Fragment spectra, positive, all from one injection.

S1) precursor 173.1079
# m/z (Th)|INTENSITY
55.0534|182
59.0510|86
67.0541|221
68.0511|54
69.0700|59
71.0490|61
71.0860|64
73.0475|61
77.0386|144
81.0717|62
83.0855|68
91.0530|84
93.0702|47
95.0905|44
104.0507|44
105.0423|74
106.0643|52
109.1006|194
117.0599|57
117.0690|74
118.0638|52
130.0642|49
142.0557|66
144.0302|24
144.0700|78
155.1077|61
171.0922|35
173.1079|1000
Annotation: Ion formula C11H13N2+; adduct and structure open. A better scan would help confirm this. It comes off at 1075 s.

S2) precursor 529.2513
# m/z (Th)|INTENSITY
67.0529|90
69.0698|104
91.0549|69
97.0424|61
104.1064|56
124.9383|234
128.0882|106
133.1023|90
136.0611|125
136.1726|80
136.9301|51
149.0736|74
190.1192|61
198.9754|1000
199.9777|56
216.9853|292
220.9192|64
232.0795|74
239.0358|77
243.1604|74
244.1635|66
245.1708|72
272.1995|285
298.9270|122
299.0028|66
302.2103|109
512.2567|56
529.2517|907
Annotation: By mass alone: 104.1064 C5H14NO+, 91.0549 C7H7+, 69.0698 C5H9+. It comes off at 1083 s.

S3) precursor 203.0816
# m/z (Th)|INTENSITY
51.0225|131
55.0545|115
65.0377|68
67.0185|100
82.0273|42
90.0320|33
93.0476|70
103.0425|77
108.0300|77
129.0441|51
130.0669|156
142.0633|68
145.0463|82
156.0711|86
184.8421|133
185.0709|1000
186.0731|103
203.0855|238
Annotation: Likely Vasicinone, O=c1c2ccccc2nc2n1CCC2O (C11H10N2O2, [M+H]+). A better scan would help confirm this. It comes off at 1083 s.
Peak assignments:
  m/z 51.0225 C4H3+ (loss of C7H8N2O2)
  m/z 55.0545 C4H7+ (loss of C7H4N2O2)
  m/z 65.0377 C5H5+ (loss of C6H6N2O2)
  m/z 67.0185 C4H3O+ (loss of C7H8N2O)
  m/z 129.0441 C8H5N2+ (loss of C3H6O2)
  m/z 185.0709 C11H9N2O+ (loss of H2O)
Possible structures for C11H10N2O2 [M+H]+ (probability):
  Vasicinone, O=c1c2ccccc2nc2n1CCC2O: 0.83
  not listed: 0.17

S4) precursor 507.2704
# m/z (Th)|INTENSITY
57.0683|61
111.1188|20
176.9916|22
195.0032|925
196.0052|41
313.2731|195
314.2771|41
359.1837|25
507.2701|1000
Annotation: Probably LPG 16:0, C22H45O9P, as [M+Na]+. It comes off at 1086 s.
Peak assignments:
  m/z 195.0032 C3H9NaO6P+
  m/z 313.2731 C19H37O3+ (loss of C3H8NaO6P)
  m/z 507.2701 precursor

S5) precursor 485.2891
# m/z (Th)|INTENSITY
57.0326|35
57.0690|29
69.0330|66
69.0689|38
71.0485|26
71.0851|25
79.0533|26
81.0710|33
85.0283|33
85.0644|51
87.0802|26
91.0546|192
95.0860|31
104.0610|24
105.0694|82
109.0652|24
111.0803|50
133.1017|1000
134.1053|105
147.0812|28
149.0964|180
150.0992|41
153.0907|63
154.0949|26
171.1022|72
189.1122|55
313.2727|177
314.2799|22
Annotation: Likely CCCc1ccc(C2OC(C(O)CO)C3OC(c4ccc(CCC)cc4)OC(CCC)C3O2)cc1 (C29H40O6, [M+H]+). It comes off at 1087 s.
Peak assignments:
  m/z 69.0330 C4H5O+
  m/z 85.0644 C5H9O+
  m/z 91.0546 C7H7+ benzyl/tropylium
  m/z 105.0694 C8H9+
  m/z 111.0803 C7H11O+
  m/z 133.1017 C10H13+
  m/z 149.0964 C10H13O+
  m/z 153.0907 C9H13O2+
  m/z 171.1022 C9H15O3+
  m/z 189.1122 C9H17O4+
Possible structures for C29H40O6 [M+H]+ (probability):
  CCCc1ccc(C2OC(C(O)CO)C3OC(c4ccc(CCC)cc4)OC(CCC)C3O2)cc1: 0.72
  not listed: 0.28

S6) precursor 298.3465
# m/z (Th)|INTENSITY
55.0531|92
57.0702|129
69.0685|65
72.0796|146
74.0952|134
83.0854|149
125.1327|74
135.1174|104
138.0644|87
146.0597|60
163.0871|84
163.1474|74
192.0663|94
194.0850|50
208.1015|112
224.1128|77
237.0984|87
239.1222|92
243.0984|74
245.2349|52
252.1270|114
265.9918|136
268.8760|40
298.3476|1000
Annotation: Ion formula probably C20H44N+. It comes off at 1090 s.

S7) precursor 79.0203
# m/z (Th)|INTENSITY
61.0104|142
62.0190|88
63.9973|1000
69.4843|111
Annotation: Ion formula C2H7OS+; adduct and structure open. It comes off at 1091 s.
Peak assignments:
  m/z 61.0104 C2H5S+ (loss of H2O)
Possible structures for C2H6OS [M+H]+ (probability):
  Dimethyl sulfoxide, C[S+](C)[O-]: 0.09
  2-Mercaptoethanol, OCCS: 0.07
  methylsulfanyloxymethane, COSC: 0.04
  C=S(C)O: 0.04
  1-sulfanylethanol, CC(O)S: 0.04
  not listed: 0.72

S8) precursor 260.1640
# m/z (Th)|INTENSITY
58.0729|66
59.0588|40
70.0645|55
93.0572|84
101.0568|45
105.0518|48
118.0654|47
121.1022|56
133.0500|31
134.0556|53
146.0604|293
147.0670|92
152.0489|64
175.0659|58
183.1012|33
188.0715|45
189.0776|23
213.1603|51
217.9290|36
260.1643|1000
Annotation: Likely 2-heptyl-3-hydroxy-4(1H)-Quinolone, CCCCCCCc1nc2ccccc2c(O)c1O (C16H21NO2, [M+H]+). It comes off at 1093 s.
Peak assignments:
  m/z 70.0645 C4H8N+ (loss of C12H14O2)
  m/z 93.0572 C6H7N+•
  m/z 118.0654 C8H8N+ (loss of C8H14O2)
  m/z 121.1022 C9H13+ (loss of C7H9NO2)
  m/z 146.0604 C9H8NO+ (loss of C7H14O)
  m/z 147.0670 C9H9NO+•
  m/z 188.0715 C11H10NO2+ (*CCc1nc2ccccc2c(O)c1O)
  m/z 260.1643 precursor
Possible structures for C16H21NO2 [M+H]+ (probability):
  2-heptyl-3-hydroxy-4(1H)-Quinolone, CCCCCCCc1nc2ccccc2c(O)c1O: 0.77
  not listed: 0.23

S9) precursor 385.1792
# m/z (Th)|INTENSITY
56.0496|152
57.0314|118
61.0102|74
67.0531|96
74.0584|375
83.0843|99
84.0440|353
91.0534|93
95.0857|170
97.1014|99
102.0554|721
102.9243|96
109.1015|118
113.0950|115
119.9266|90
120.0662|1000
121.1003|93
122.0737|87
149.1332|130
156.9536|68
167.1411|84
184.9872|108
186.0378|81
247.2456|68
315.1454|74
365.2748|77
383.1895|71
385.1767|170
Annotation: Ion formula probably C18H29N2O5S+. It comes off at 1094 s.
Peak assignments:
  m/z 56.0496 C3H6N+
  m/z 61.0102 C2H5S+
  m/z 84.0440 C4H6NO+
  m/z 91.0534 C7H7+
  m/z 95.0857 C7H11+
  m/z 97.1014 C7H13+
  m/z 102.0554 C4H8NO2+
  m/z 109.1015 C8H13+
  m/z 120.0662 C4H10NO3+
  m/z 121.1003 C9H13+
  m/z 149.1332 C11H17+
  m/z 186.0378 C11H8NS+ (loss of C7H21NO5)
  m/z 385.1767 precursor

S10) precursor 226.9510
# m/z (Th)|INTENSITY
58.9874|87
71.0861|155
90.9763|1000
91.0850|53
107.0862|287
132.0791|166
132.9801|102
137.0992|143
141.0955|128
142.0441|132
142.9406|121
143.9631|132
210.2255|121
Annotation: Reads as inorganic or metal-containing ion. A better scan would help confirm this. It comes off at 1095 s.

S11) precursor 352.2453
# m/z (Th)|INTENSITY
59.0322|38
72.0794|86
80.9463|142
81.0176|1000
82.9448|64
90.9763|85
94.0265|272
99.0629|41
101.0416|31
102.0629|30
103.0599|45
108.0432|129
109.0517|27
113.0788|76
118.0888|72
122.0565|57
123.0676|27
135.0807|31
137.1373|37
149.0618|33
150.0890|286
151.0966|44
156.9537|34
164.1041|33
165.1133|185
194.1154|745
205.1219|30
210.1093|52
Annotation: Likely formula C18H35NO4 ([M+Na]+, ion C18H35NNaO4+). It comes off at 1098 s.
Peak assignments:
  m/z 81.0176 CH5O4+
  m/z 94.0265 C3H5NNaO+
  m/z 150.0890 C7H13NNaO+
  m/z 151.0966 C6H15O4+
  m/z 194.1154 C9H17NNaO2+ (loss of C9H18O2)
  m/z 210.1093 C9H17NNaO3+ (loss of C9H18O)
Possible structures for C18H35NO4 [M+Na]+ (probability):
  CCCCCCCCC1OOC(CCCCCCCC(N)=O)O1 (in silico): 0.19
  not listed: 0.81

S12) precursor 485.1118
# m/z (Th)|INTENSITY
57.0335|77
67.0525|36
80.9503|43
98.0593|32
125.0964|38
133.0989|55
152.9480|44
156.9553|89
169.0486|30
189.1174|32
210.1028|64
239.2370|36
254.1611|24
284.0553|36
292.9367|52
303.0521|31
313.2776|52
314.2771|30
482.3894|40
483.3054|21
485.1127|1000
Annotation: By mass alone: 125.0964 C8H13O+, 57.0335 C3H5O+. It comes off at 1098 s.

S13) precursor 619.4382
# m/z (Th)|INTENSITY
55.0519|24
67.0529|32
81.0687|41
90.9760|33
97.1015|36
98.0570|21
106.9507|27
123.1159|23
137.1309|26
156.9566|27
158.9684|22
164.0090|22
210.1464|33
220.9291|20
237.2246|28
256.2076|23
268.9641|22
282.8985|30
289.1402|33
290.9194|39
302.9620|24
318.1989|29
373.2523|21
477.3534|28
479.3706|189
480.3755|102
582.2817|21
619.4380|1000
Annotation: Ion formula probably C40H59O5+. A better scan would help confirm this. It comes off at 1103 s.

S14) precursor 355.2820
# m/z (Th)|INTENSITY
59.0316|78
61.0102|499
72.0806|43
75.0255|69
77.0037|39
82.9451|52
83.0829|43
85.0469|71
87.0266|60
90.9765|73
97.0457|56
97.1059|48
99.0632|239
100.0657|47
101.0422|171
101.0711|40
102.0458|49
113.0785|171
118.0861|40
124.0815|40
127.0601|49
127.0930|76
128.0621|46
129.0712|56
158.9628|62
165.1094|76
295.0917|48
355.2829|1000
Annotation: By mass alone: 118.0861 C5H12NO2+, 101.0711 C4H9N2O+, 72.0806 C4H10N+. It comes off at 1107 s.

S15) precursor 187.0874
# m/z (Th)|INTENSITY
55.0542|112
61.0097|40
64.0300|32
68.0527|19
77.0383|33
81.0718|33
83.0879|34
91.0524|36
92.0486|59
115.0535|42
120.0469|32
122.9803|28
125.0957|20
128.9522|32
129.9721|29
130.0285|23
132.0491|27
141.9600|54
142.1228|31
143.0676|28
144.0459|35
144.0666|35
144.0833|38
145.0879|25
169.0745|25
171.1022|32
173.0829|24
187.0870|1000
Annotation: Ion formula C11H11N2O+; adduct and structure open. A better scan would help confirm this. It comes off at 1109 s.

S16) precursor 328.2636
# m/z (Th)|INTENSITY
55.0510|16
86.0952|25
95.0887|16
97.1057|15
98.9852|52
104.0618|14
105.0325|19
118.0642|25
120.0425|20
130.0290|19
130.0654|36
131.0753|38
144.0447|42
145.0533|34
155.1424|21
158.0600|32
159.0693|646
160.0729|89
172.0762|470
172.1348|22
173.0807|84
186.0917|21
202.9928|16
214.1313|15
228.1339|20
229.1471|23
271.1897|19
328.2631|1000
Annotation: Ion formula probably C22H34NO+. A better scan would help confirm this. It comes off at 1109 s.

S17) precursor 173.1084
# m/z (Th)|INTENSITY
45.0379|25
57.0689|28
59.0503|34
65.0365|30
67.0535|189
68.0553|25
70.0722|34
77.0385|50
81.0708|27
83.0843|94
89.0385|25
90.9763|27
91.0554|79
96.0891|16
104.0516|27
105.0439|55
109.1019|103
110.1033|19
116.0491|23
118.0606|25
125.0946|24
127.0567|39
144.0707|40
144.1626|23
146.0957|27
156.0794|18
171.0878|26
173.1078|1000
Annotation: By mass alone: 146.0957 C10H12N+, 116.0491 C8H6N+, 109.1019 C8H13+, 105.0439 C6H5N2+, 89.0385 C7H5+, 81.0708 C6H9+, 77.0385 C6H5+, 67.0535 C5H7+. It comes off at 1114 s.

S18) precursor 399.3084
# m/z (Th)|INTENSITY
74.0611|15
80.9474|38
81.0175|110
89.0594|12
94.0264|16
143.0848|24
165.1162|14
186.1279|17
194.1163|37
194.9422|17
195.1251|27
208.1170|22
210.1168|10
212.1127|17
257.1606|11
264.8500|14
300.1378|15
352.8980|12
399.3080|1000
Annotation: By mass alone: 143.0848 C11H11+, 89.0594 C4H9O2+. It comes off at 1116 s.

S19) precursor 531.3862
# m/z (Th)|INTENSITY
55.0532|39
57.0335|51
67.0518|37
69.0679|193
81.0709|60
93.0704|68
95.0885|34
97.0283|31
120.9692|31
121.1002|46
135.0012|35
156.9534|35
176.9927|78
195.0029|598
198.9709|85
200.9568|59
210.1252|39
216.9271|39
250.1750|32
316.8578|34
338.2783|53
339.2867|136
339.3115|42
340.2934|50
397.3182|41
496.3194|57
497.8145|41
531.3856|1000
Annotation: Ion formula probably C27H56NaO8+. Another ion of the same compound would help confirm this. It comes off at 1117 s.

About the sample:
Sample origin: Pseudomonas aeruginosa
Instrument: timsTOF Pro
Strain: isolate ZG316717
Medium: LB medium
Method: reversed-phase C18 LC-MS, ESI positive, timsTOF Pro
Material: bacterial cell pellet
Time: grown to OD600 about 2
Extract: methanol
Data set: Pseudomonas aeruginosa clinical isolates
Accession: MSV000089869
